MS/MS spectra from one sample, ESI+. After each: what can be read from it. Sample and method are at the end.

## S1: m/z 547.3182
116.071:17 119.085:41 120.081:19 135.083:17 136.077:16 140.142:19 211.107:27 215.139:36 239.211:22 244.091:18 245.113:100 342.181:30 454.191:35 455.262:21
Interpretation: By mass alone: 120.081 C8H10N+, 119.085 C9H11+, 116.071 C5H10NO2+. Ranked ion formulas (unconfirmed): C30H47N2O5S+, score 0.10. It comes off at 7.6 min.

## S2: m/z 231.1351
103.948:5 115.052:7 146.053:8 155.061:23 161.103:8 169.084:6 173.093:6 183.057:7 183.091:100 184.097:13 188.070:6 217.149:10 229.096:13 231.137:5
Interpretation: The ion is C13H20NaO2+. This ion alone may not settle the call. Some main peaks are unassigned, so the spectrum may be mixed. It comes off at 8.0 min.

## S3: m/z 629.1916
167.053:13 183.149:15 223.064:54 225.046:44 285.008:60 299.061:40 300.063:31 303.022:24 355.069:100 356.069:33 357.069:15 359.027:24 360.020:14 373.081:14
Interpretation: Reads as siloxane background ion. It comes off at 10.1 min.

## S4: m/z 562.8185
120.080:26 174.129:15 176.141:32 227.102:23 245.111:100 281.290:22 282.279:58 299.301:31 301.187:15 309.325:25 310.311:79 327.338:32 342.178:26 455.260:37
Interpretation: By mass alone: 120.080 C8H10N+. It comes off at 9.0 min.

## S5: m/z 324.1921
129.114:4 138.093:11 151.051:18 151.098:5 155.032:7 156.080:5[C11H10N+] 165.103:30[C9H13N2O+] 193.096:100[C10H13N2O2+] 194.098:10 211.110:21 278.189:28 307.059:5 308.105:5 324.190:14[C16H26N3O4+ precursor]
Interpretation: C16H26N3O4+; most likely C16H25N3O4 as [M+H]+. No structure assigned. This scan alone may not settle the call. It comes off at 8.2 min.

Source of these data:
Instrument: maXis
Method: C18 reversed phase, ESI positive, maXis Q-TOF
Medium: BHI liquid medium
Run type: medium control
Title: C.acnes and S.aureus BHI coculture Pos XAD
